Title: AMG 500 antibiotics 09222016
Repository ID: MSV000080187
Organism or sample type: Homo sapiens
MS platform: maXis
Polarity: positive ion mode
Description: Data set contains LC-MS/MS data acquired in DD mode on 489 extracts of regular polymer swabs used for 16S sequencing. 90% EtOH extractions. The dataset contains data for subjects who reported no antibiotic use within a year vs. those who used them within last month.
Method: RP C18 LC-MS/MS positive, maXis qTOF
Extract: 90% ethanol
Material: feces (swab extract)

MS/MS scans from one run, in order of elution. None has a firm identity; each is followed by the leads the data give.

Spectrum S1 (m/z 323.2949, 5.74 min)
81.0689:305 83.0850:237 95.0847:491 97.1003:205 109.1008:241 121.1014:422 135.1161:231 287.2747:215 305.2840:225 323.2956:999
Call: Losses from the precursor: H2O to 305.2840. Small ions: 135.1161 C10H15+, 109.1008 C8H13+, 97.1003 C7H13+, 95.0847 C7H11+, 83.0850 C6H11+. No confident formula. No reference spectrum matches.

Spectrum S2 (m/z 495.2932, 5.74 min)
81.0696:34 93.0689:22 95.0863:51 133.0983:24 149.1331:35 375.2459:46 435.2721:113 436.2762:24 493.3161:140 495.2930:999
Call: Best ion formula, uncertain: C25H44NaO8+.

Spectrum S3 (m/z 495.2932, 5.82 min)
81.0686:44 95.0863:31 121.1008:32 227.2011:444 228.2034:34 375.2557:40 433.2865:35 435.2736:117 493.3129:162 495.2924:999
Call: Best ion formula, uncertain: C25H44NaO8+. This scan alone may not settle the call.

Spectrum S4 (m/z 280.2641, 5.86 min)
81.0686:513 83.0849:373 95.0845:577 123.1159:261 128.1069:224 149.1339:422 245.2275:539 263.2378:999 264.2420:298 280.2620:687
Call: Best ion formula, uncertain: C18H34NO+.

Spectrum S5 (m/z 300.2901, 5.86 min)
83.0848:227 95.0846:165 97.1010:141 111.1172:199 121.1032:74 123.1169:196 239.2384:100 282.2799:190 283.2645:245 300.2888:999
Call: Composition C18H38NO2+; not identified further.

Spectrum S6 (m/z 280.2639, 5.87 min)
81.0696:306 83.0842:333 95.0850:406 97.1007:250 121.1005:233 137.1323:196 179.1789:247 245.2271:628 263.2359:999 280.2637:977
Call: Tentatively the lipid FA 18:2 amide (C18H33NO, [M+H]+).
Fragment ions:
- m/z 81.0696 C6H9+
- m/z 95.0850 C7H11+
- m/z 97.1007 C7H13+
- m/z 121.1005 C9H13+
- m/z 137.1323 C10H17+
- m/z 179.1789 C13H23+
- m/z 263.2359 C18H31O+ (NH3 lost)
- m/z 280.2637 C18H34NO+ precursor

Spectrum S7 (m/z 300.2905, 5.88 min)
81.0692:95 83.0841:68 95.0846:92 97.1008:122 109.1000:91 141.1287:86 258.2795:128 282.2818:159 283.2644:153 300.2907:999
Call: Losses from the precursor: C2H2O to 258.2795. Small ions: 97.1008 C7H13+, 81.0692 C6H9+. No confident formula. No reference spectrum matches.

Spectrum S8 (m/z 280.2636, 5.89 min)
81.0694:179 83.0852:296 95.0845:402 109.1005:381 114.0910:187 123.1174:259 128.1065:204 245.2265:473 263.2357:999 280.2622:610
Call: Likely formula C18H33NO ([M+H]+, ion C18H34NO+).
Fragment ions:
- m/z 81.0694 C6H9+
- m/z 83.0852 C6H11+
- m/z 95.0845 C7H11+
- m/z 109.1005 C8H13+
- m/z 114.0910 C6H12NO+
- m/z 123.1174 C9H15+
- m/z 128.1065 C7H14NO+
- m/z 263.2357 C18H31O+ (NH3 lost)
- m/z 280.2622 C18H34NO+ precursor

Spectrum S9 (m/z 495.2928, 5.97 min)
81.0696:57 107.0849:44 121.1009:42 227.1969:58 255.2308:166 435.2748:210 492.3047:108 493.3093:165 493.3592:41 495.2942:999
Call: Small ions: 121.1009 C9H13+, 107.0849 C8H11+, 81.0696 C6H9+. No confident formula. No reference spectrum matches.

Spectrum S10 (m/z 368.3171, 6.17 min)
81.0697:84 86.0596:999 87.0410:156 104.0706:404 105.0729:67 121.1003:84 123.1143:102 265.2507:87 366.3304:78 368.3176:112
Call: Likely formula C22H41NO3 ([M+H]+, ion C22H42NO3+). Class: Carboxylic acids and derivatives.
Fragment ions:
- m/z 81.0697 C6H9+
- m/z 86.0596 C4H8NO+
- m/z 104.0706 C4H10NO2+
- m/z 121.1003 C9H13+
- m/z 265.2507 C18H33O+
- m/z 368.3176 C22H42NO3+ precursor

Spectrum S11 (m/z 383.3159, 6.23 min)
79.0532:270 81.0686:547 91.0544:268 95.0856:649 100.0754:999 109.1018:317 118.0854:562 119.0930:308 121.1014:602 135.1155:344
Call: Composition C23H43O4+; not identified further.

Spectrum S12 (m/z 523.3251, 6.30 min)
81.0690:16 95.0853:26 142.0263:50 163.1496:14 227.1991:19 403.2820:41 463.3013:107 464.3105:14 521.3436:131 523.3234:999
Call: Best ion formula, uncertain: C27H48NaO8+. This scan alone may not settle the call.
Fragment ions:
- m/z 81.0690 C6H9+
- m/z 95.0853 C7H11+
- m/z 142.0263 C6H6O4+•
- m/z 227.1991 C14H27O2+
- m/z 403.2820 C25H39O4+
- m/z 463.3013 C25H44NaO6+ (C2H4O2 lost)
- m/z 523.3234 C27H48NaO8+ precursor
Candidates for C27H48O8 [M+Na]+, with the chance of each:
- 2,3-diacetyloxypropyl 12-acetyloxyoctadecanoate, CCCCCCC(CCCCCCCCCCC(=O)OCC(COC(C)=O)OC(C)=O)OC(C)=O 0.31
- CCCCCCCC(CCCCCCCCCC(=O)OCC(COC(C)=O)OC(C)=O)OC(C)=O 0.05
- none of these 0.64

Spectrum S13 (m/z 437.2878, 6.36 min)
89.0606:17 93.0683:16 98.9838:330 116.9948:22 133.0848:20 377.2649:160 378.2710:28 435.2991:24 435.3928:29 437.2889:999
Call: Losses from the precursor: C2H4O2 to 377.2649. Formula candidates: C23H42NaO6+ 0.09. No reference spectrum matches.

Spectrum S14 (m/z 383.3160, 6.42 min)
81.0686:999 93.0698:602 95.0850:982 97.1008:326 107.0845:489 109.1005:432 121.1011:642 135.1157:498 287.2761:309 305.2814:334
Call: Likely formula C23H42O4 ([M+H]+, ion C23H43O4+). Class: Fatty Acyls.
Fragment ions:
- m/z 93.0698 C7H9+
- m/z 95.0850 C7H11+
- m/z 97.1008 C7H13+
- m/z 107.0845 C8H11+
- m/z 109.1005 C8H13+
- m/z 121.1011 C9H13+
- m/z 135.1157 C10H15+
Candidates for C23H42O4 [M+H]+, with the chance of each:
- 2,4-dihydroxyhenicosa-12,15-dienyl acetate, CCCCCC=CCC=CCCCCCCCC(O)CC(O)COC(C)=O 0.37
- none of these 0.63

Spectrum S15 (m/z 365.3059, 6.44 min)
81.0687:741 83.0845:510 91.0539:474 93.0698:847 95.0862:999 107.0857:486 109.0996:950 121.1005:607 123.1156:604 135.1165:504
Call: Best ion formula, uncertain: C23H41O3+. This ion alone may not settle the call.
Fragment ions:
- m/z 81.0687 C6H9+
- m/z 83.0845 C6H11+
- m/z 91.0539 C7H7+
- m/z 93.0698 C7H9+
- m/z 95.0862 C7H11+
- m/z 107.0857 C8H11+
- m/z 121.1005 C9H13+
- m/z 123.1156 C9H15+
- m/z 135.1165 C10H15+

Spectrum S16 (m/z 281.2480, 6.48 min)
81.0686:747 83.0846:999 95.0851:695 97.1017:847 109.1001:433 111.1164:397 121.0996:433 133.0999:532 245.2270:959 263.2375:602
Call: Composition C18H33O2+; not identified further. This scan alone may not settle the call.

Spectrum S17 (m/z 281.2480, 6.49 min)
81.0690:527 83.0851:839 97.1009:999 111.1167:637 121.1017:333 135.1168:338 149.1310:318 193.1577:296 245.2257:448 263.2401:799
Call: Tentatively the lipid FA 18:2 (C18H32O2, [M+H]+).
Fragment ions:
- m/z 81.0690 C6H9+
- m/z 83.0851 C6H11+
- m/z 97.1009 C7H13+
- m/z 111.1167 C8H15+
- m/z 121.1017 C9H13+
- m/z 135.1168 C10H15+
- m/z 149.1310 C11H17+
- m/z 193.1577 C13H21O+ (C5H12O lost)
- m/z 245.2257 C18H29+ (2 H2O lost)

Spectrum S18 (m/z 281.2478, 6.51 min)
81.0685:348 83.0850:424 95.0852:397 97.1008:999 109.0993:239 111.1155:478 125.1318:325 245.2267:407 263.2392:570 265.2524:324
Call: Likely formula C18H32O2 ([M+H]+, ion C18H33O2+).
Fragment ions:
- m/z 83.0850 C6H11+
- m/z 95.0852 C7H11+
- m/z 97.1008 C7H13+
- m/z 111.1155 C8H15+
- m/z 125.1318 C9H17+

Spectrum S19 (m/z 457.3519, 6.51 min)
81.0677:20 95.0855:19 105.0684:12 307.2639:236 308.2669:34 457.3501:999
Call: Best ion formula, uncertain: C24H50NaO6+. This ion alone may not settle the call.

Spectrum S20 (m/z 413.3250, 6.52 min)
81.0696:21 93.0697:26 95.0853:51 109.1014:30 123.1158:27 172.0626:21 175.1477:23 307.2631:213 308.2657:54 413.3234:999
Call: [M+H]+ of C24H44O5; a weak lead is CCCCCC=CCC=CCCCCCCCC(=O)OCCOCCOCCO or something close to it. This scan alone may not settle the call.
Fragment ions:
- m/z 81.0696 C6H9+
- m/z 93.0697 C7H9+
- m/z 95.0853 C7H11+
- m/z 109.1014 C8H13+
- m/z 123.1158 C9H15+
- m/z 175.1477 C13H19+
- m/z 307.2631 C20H35O2+
- m/z 413.3234 C24H45O5+ precursor
Candidates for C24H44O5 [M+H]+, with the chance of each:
- CCCCCC=CCC=CCCCCCCCC(=O)OCCOCCOCCO 0.51
- none of these 0.49

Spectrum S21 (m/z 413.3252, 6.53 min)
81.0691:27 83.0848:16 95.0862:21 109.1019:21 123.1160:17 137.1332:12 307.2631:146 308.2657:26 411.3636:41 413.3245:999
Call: [M+H]+ of C24H44O5; a weak lead is CCCCCC=CCC=CCCCCCCCC(=O)OCCOCCOCCO or something close to it. This scan alone may not settle the call.
Fragment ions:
- m/z 81.0691 C6H9+
- m/z 83.0848 C6H11+
- m/z 123.1160 C9H15+
- m/z 307.2631 C20H35O2+
- m/z 413.3245 C24H45O5+ precursor
Candidates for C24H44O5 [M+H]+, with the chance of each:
- CCCCCC=CCC=CCCCCCCCC(=O)OCCOCCOCCO 0.53
- none of these 0.47

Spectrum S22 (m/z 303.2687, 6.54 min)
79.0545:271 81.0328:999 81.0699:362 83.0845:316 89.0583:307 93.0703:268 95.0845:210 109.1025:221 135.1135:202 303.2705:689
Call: Small ions: 81.0699 C6H9+, 81.0328 C5H5O+, 79.0545 C6H7+. No confident formula. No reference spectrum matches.

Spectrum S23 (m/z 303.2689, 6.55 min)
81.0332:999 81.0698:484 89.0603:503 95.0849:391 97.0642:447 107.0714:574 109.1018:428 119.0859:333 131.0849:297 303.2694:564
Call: Small ions: 131.0849 C10H11+, 97.0642 C6H9O+, 95.0849 C7H11+, 81.0698 C6H9+, 81.0332 C5H5O+. No confident formula. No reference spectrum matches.

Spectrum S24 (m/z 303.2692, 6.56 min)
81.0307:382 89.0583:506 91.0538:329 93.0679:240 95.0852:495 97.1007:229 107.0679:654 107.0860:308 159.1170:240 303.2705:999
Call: Small ions: 97.1007 C7H13+, 95.0852 C7H11+, 91.0538 C7H7+. No confident formula. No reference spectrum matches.

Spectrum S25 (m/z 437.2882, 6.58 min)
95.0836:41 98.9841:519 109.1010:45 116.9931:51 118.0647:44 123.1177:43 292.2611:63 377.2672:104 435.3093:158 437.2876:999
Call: Best ion formula, uncertain: C23H42NaO6+. This scan alone may not settle the call.
Fragment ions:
- m/z 109.1010 C8H13+
- m/z 377.2672 C23H37O4+ (H5NaO2 lost)
- m/z 437.2876 C23H42NaO6+ precursor

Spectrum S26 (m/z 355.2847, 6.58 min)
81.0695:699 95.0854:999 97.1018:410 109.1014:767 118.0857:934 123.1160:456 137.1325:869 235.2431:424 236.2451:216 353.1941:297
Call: Composition C21H39O4+; not identified further.

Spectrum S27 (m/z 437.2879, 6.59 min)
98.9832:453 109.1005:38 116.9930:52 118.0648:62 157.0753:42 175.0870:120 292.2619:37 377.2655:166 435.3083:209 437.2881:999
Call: Best ion formula, uncertain: C23H42NaO6+. This scan alone may not settle the call.
Fragment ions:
- m/z 109.1005 C8H13+
- m/z 377.2655 C21H38NaO4+ (C2H4O2 lost)
- m/z 437.2881 C23H42NaO6+ precursor

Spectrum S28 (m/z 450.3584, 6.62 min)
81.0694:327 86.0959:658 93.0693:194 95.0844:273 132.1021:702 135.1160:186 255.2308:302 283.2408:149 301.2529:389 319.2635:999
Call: Composition C27H48NO4+; not identified further.
Fragment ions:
- m/z 81.0694 C6H9+
- m/z 86.0959 C5H12N+
- m/z 93.0693 C7H9+
- m/z 95.0844 C7H11+
- m/z 132.1021 C6H14NO2+
- m/z 135.1160 C10H15+
- m/z 255.2308 C16H31O2+

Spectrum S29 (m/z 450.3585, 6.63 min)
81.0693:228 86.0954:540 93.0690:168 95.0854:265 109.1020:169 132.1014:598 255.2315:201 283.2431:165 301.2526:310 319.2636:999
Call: Composition C27H48NO4+; not identified further.
Fragment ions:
- m/z 81.0693 C6H9+
- m/z 86.0954 C5H12N+
- m/z 93.0690 C7H9+
- m/z 95.0854 C7H11+
- m/z 132.1014 C6H14NO2+
- m/z 255.2315 C16H31O2+

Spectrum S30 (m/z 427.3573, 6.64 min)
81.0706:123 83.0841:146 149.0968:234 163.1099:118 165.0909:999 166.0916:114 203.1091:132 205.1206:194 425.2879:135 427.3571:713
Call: Composition C29H47O2+; not identified further. This scan alone may not settle the call.
Fragment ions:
- m/z 81.0706 C6H9+
- m/z 165.0909 C10H13O2+
- m/z 205.1206 C13H17O2+
- m/z 427.3571 C29H47O2+ precursor

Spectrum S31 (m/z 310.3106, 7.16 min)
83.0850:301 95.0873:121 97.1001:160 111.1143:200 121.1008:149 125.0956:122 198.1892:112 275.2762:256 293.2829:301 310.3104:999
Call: Composition C20H40NO+; not identified further.

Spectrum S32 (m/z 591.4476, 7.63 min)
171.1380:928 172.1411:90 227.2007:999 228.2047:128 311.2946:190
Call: [M+H]+ of C32H62O9; probably CCCCCCCCCCCC(=O)OCCOCCOCCOCCOCCOCCOC(=O)CCCCCCC or a near isomer.
Fragment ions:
- m/z 171.1380 C10H19O2+
- m/z 227.2007 C14H27O2+
Candidates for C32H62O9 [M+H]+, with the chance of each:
- CCCCCCCCCCCC(=O)OCCOCCOCCOCCOCCOCCOC(=O)CCCCCCC 0.73
- CCCCCCCCCCCC(=O)OCCOCCOCCOCCOCCOCCOC(=O)C(CC)CCCC 0.03
- none of these 0.24

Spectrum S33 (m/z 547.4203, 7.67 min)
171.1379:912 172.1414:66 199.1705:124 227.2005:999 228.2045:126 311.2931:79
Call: [M+H]+ of C30H58O8; a weak lead is CCCCCCCCCCCC(=O)OCCOCCOCCOCCOCCOC(=O)CCCCCCC or something close to it. Class: Glycerolipids.
Fragment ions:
- m/z 171.1379 C10H19O2+
- m/z 227.2005 C14H27O2+
- m/z 311.2931 C20H39O2+
Candidates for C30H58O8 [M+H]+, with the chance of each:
- CCCCCCCCCCCC(=O)OCCOCCOCCOCCOCCOC(=O)CCCCCCC 0.70
- CCCCCCCCCCCC(=O)OCCOCCOCCOCCOCCOC(=O)C(CC)CCCC 0.08
- none of these 0.22

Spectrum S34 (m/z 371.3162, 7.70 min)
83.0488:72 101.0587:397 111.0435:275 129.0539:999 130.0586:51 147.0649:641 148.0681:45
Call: Likely Di(2-ethylhexyl) adipate, CCCCC(CC)COC(=O)CCCCC(=O)OCC(CC)CCCC (C22H42O4, [M+H]+). Class: Fatty Acyls.
Fragment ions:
- m/z 83.0488 C5H7O+
- m/z 101.0587 C5H9O2+
- m/z 111.0435 C6H7O2+
- m/z 129.0539 C6H9O3+
- m/z 147.0649 C6H11O4+
Candidates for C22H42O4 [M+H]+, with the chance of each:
- Di(2-ethylhexyl) adipate, CCCCC(CC)COC(=O)CCCCC(=O)OCC(CC)CCCC 0.86
- none of these 0.14
